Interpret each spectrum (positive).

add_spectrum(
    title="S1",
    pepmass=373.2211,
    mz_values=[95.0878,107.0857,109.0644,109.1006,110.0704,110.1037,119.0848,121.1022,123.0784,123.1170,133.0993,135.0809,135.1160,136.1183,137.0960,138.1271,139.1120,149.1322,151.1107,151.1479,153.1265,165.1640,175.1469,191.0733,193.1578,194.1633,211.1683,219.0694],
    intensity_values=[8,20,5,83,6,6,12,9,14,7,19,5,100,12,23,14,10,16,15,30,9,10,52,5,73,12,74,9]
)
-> Likely formula C19H32O7 ([M+H]+, ion C19H33O7+). Likely class: Fatty Acyls. Retention 245 s.
Annotated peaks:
m/z 211.1683 C13H23O2+
m/z 193.1578 C13H21O+
m/z 175.1469 C13H19+
m/z 165.1640 C12H21+
m/z 153.1265 C10H17O+
m/z 151.1479 C11H19+
m/z 151.1107 C10H15O+
m/z 149.1322 C11H17+
m/z 139.1120 C9H15O+
m/z 137.0960 C9H13O+
m/z 135.1160 C10H15+
m/z 135.0809 C9H11O+
m/z 123.1170 C9H15+
m/z 119.0848 C9H11+
m/z 109.1006 C8H13+
m/z 109.0644 C7H9O+
m/z 107.0857 C8H11+
Candidates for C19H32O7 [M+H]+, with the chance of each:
CC1=CC(=O)CC(C)(C)C1CCC(C)OC1OC(CO)C(O)C(O)C1O 0.12
other 0.88

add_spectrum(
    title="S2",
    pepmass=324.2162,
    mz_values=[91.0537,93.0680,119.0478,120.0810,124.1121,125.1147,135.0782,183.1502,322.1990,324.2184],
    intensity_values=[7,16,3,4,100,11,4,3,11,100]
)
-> Tentative formulas, best first: C18H30NO4+, score 0.76. Top candidate: [M+H]+ of C18H29NO4. Under C18H30NO4+: fragment formulas: 124.1121 C8H14N+, 91.0537 C7H7+. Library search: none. Retention 248 s.

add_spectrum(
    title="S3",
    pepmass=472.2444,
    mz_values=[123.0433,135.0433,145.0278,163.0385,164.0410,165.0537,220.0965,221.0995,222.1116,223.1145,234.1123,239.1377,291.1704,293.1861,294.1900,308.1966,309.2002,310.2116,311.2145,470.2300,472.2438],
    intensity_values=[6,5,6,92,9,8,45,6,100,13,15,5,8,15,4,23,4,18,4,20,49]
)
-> Tentatively O=C(C=Cc1ccc(O)c(O)c1)NCCCCNCCCNC(=O)CCc1ccc(O)c(O)c1 (C25H33N3O6, [M+H]+). Retention 201 s.
Annotated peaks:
m/z 472.2438 precursor
m/z 310.2116 C16H28N3O3+
m/z 308.1966 C16H26N3O3+
m/z 293.1861 C16H25N2O3+
m/z 291.1704 C16H23N2O3+
m/z 239.1377 C12H19N2O3+
m/z 234.1123 C13H16NO3+
m/z 222.1116 C12H16NO3+
m/z 220.0965 C12H14NO3+
m/z 165.0537 C9H9O3+
m/z 163.0385 C9H7O3+
m/z 145.0278 C9H5O2+
m/z 135.0433 C8H7O2+
m/z 123.0433 C7H7O2+
Candidates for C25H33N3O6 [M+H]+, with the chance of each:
O=C(C=Cc1ccc(O)c(O)c1)NCCCCNCCCNC(=O)CCc1ccc(O)c(O)c1 0.67
other 0.33

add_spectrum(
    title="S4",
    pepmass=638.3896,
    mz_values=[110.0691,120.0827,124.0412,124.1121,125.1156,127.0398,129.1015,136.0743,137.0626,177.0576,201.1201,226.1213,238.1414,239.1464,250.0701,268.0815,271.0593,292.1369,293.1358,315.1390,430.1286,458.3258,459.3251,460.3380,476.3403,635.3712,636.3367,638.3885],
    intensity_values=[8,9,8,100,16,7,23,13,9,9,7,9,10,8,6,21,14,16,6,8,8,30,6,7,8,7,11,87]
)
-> Mass differences fit C6H12O6 to 458.3258. Low-mass fragments fit 124.1121 C8H14N+. No confident formula. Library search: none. Retention 258 s.

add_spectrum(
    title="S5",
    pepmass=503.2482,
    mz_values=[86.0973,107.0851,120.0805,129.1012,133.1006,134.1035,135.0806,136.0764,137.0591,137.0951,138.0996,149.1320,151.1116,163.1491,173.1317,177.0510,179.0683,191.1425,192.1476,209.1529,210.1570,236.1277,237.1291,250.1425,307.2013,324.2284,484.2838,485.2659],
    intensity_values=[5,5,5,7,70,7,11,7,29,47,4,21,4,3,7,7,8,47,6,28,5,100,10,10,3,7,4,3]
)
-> The ion is C24H39O11+. Retention 233 s.
Annotated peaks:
m/z 209.1529 C13H21O2+
m/z 191.1425 C13H19O+
m/z 173.1317 C13H17+
m/z 151.1116 C10H15O+
m/z 149.1320 C11H17+
m/z 137.0951 C9H13O+
m/z 137.0591 C8H9O2+
m/z 135.0806 C9H11O+
m/z 133.1006 C10H13+
m/z 107.0851 C8H11+

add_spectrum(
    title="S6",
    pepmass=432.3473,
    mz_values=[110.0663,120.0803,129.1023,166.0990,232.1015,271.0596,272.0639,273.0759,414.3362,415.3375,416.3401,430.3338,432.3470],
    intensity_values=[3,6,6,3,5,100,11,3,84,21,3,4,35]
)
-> Ion formula probably C27H46NO3+. Much of the strong signal is not assigned to this ion. Retention 243 s.

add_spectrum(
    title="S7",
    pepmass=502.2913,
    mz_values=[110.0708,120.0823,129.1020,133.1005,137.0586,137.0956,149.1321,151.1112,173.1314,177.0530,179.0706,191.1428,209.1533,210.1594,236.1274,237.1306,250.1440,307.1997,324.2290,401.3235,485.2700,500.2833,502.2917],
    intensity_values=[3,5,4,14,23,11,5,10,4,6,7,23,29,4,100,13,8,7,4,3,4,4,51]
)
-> Low-mass fragments fit 149.1321 C11H17+, 133.1005 C10H13+. Tentative formulas, best first: C27H40N3O6+, score 0.36. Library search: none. Retention 234 s.

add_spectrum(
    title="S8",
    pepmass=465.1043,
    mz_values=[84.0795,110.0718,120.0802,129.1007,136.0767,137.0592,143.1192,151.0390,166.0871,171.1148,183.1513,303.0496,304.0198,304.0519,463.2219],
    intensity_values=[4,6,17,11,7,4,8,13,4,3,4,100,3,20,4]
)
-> Mass differences fit C6H10O5 to 303.0496. Low-mass fragments fit 120.0802 C8H10N+. No confident formula. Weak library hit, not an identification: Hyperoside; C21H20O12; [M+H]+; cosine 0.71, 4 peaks. Retention 227 s.

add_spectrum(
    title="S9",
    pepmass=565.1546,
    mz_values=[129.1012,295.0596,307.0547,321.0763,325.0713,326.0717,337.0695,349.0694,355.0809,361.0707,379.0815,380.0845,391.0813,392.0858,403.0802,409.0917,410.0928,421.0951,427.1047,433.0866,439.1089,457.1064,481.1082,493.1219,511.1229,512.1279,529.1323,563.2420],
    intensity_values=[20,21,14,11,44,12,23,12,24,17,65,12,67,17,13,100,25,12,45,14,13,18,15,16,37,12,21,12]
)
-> Mass differences fit 2 H2O to 529.1323, 3 H2O to 511.1229. No confident formula. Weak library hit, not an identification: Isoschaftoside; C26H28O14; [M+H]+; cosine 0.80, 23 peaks. Retention 209 s.

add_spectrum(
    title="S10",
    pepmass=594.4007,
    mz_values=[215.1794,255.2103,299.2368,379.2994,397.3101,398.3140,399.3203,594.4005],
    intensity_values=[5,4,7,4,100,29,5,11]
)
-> Ion formula probably C33H56NO8+. Retention 267 s.
Annotated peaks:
m/z 594.4005 precursor
m/z 397.3101 C27H41O2+
m/z 299.2368 C21H31O+
m/z 215.1794 C16H23+

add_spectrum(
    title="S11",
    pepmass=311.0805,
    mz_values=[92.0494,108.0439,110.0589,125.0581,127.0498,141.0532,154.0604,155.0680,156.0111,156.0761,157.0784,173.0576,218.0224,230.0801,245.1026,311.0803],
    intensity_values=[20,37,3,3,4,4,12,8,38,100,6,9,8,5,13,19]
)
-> Likely Sulfadimethoxine, COc1cc(NS(=O)(=O)c2ccc(N)cc2)nc(OC)n1 (C12H14N4O4S, [M+H]+). Retention 262 s.
Annotated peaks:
m/z 311.0803 precursor
m/z 245.1026 C12H13N4O2+
m/z 218.0224 C6H8N3O4S+
m/z 156.0761 C6H10N3O2+
m/z 156.0111 C6H6NO2S+
m/z 154.0604 C6H8N3O2+
m/z 127.0498 C5H7N2O2+
m/z 108.0439 C6H6NO+
m/z 92.0494 C6H6N+
Candidates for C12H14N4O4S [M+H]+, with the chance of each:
Sulfadimethoxine, COc1cc(NS(=O)(=O)c2ccc(N)cc2)nc(OC)n1 0.79
sulphamoprine, COc1cc(OC)nc(NS(=O)(=O)c2ccc(N)cc2)n1 0.09
Sulfadoxine, COc1ncnc(NS(=O)(=O)c2ccc(N)cc2)c1OC 0.05
other 0.07

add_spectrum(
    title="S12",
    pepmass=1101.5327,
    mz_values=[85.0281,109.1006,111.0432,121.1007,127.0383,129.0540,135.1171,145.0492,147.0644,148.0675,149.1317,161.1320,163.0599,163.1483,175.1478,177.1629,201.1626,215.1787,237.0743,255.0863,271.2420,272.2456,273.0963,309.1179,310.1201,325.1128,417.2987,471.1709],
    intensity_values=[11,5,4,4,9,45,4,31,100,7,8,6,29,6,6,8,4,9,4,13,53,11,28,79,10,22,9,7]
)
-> Tentatively C=CC(C)(CCC=C(C)CCC=C(C)CCC=C(C)COC1OC(COC2OC(C)C(O)C(O)C2O)C(O)C(O)C1OC1OC(CO)C(O)C(O)C1O)OC1OC(CO)C(OC2OC(CO)C(O)C(O)C2O)C(O)C1O or a related isomer (C50H84O26, [M+H]+). Likely class: Prenol lipids. Retention 285 s.
Annotated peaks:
m/z 417.2987 C26H41O4+
m/z 325.1128 C12H21O10+
m/z 309.1179 C12H21O9+
m/z 273.0963 C12H17O7+
m/z 271.2420 C20H31+
m/z 255.0863 C12H15O6+
m/z 237.0743 C12H13O5+
m/z 215.1787 C16H23+
m/z 201.1626 C15H21+
m/z 177.1629 C13H21+
m/z 175.1478 C13H19+
m/z 163.1483 C12H19+
m/z 163.0599 C6H11O5+
m/z 161.1320 C12H17+
m/z 149.1317 C11H17+
m/z 147.0644 C6H11O4+
m/z 145.0492 C6H9O4+
m/z 135.1171 C10H15+
m/z 129.0540 C6H9O3+
m/z 127.0383 C6H7O3+
m/z 121.1007 C9H13+
m/z 111.0432 C6H7O2+
m/z 109.1006 C8H13+
m/z 85.0281 C4H5O2+
Candidates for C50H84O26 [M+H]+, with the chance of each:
C=CC(C)(CCC=C(C)CCC=C(C)CCC=C(C)COC1OC(COC2OC(C)C(O)C(O)C2O)C(O)C(O)C1OC1OC(CO)C(O)C(O)C1O)OC1OC(CO)C(O)C(O)C1OC1OC(CO)C(O)C(O)C1O 0.20
Capsianoside III, C=CC(C)(CCC=C(C)CCC=C(C)CCC=C(C)COC1OC(CO)C(O)C(O)C1OC1OC(COC2OC(C)C(O)C(O)C2O)C(O)C(O)C1O)OC1OC(CO)C(O)C(O)C1OC1OC(CO)C(O)C(O)C1O 0.17
C=CC(C)(CCC=C(C)CCC=C(C)CCC=C(C)COC1OC(COC2OC(C)C(O)C(O)C2O)C(O)C(O)C1OC1OC(CO)C(O)C(O)C1O)OC1OC(CO)C(OC2OC(CO)C(O)C(O)C2O)C(O)C1O 0.05
C=CC(C)(CCC=C(C)CCC=C(C)C(O)CC=C(C)COC1OC(COC2OC(C)C(O)C(O)C2O)C(OC2OC(C)C(O)C(O)C2O)C(O)C1O)OC1OC(CO)C(O)C(O)C1OC1OC(CO)C(O)C(O)C1O 0.04
other 0.54

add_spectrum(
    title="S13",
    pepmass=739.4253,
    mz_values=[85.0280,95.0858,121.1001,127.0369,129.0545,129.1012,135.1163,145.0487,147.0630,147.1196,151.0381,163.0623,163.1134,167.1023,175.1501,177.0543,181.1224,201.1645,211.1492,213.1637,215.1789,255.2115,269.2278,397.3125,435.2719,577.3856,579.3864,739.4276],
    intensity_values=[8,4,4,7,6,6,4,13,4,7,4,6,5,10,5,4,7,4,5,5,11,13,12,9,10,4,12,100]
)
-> Low-mass fragments fit 135.1163 C10H15+, 129.0545 C6H9O3+, 121.1001 C9H13+, 95.0858 C7H11+, 85.0280 C4H5O2+. No confident formula. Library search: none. Retention 279 s.

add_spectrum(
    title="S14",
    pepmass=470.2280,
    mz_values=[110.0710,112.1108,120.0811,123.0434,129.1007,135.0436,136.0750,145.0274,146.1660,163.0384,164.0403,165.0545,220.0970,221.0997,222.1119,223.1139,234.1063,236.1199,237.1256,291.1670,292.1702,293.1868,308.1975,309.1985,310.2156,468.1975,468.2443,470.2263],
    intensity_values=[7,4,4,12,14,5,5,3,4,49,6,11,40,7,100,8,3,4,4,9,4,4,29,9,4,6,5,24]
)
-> Ion formula probably C25H32N3O6+. This scan alone may not settle the call. Retention 194 s.
Annotated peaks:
m/z 470.2263 precursor
m/z 310.2156 C21H28NO+
m/z 308.1975 C18H28O4+•
m/z 222.1119 C12H16NO3+
m/z 220.0970 C12H14NO3+
m/z 165.0545 C9H9O3+
m/z 163.0384 C9H7O3+
m/z 136.0750 C8H10NO+
m/z 135.0436 C8H7O2+
m/z 123.0434 C7H7O2+
m/z 120.0811 C8H10N+
m/z 110.0710 C5H8N3+
Candidates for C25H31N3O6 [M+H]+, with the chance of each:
Di-caffeoyl-spermidine, O=C(C=Cc1ccc(O)c(O)c1)NCCCCNCCCNC(=O)C=Cc1ccc(O)c(O)c1 0.29
NCCCCN(CCCNC(=O)C=Cc1ccc(O)c(O)c1)C(=O)C=Cc1ccc(O)c(O)c1 0.07
NCCCN(CCCCNC(=O)C=Cc1ccc(O)c(O)c1)C(=O)C=Cc1ccc(O)c(O)c1 0.04
other 0.60

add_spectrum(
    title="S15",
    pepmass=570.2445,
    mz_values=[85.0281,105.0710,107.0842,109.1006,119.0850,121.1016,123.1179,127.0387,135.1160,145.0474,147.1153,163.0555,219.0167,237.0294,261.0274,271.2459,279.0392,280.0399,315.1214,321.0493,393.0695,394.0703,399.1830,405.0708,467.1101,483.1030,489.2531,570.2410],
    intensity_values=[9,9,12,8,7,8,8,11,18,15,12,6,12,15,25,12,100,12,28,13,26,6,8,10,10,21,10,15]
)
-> Low-mass fragments fit 147.1153 C11H15+, 135.1160 C10H15+, 127.0387 C6H7O3+, 121.1016 C9H13+, 119.0850 C9H11+, 109.1006 C8H13+, 107.0842 C8H11+, 85.0281 C4H5O2+. No confident formula. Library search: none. Retention 286 s.

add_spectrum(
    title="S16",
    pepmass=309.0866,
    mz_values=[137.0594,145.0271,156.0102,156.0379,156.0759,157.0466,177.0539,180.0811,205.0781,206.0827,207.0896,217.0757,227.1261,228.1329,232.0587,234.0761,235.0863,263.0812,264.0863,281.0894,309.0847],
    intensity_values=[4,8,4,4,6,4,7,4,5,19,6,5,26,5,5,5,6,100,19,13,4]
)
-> Likely Flazin, O=C(O)c1cc2c([nH]c3ccccc32)c(-c2ccc(CO)o2)n1 (C17H12N2O4, [M+H]+). Retention 274 s.
Annotated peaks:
m/z 309.0847 precursor
m/z 281.0894 C16H13N2O3+
m/z 263.0812 C16H11N2O2+
m/z 235.0863 C15H11N2O+
m/z 232.0587 C12H10NO4+
m/z 217.0757 C15H9N2+
m/z 206.0827 C14H10N2+•
m/z 177.0539 C10H9O3+
m/z 145.0271 C9H5O2+
Candidates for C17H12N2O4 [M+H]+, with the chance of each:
Flazin, O=C(O)c1cc2c([nH]c3ccccc32)c(-c2ccc(CO)o2)n1 0.79
other 0.21

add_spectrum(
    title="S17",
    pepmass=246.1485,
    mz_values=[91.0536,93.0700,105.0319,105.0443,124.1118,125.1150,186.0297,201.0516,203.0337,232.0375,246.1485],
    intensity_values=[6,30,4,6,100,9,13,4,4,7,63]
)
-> The ion is C15H20NO2+. This scan alone may not settle the call. Retention 224 s.
Annotated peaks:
m/z 246.1485 precursor
m/z 124.1118 C8H14N+
m/z 93.0700 C7H9+
m/z 91.0536 C7H7+

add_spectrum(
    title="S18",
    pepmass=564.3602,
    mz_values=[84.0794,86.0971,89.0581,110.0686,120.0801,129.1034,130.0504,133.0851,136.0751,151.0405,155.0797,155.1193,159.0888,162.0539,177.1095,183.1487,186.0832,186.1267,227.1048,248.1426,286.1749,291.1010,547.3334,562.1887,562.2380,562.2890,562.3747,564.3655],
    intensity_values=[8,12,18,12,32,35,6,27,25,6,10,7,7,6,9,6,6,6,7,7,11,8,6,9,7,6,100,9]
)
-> Ion formula probably C24H54NO13+. This scan alone may not settle the call. Much of the strong signal is not assigned to this ion. Retention 230 s.

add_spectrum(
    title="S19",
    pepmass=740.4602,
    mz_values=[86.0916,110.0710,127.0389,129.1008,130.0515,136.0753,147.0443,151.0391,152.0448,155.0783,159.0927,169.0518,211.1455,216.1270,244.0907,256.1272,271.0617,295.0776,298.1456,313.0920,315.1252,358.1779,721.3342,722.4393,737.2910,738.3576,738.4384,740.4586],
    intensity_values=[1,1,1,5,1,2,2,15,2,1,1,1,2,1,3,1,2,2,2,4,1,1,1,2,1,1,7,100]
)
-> Ion formula probably C32H70NO17+. This scan alone may not settle the call. Retention 251 s.

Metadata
Source given for the study: food metagenome
Acquired on: maXis
Extract: ethanol
Method: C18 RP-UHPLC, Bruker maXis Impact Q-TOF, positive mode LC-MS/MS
Material: food and beverage
Study: Global Foodomics dataset 3500
Accession: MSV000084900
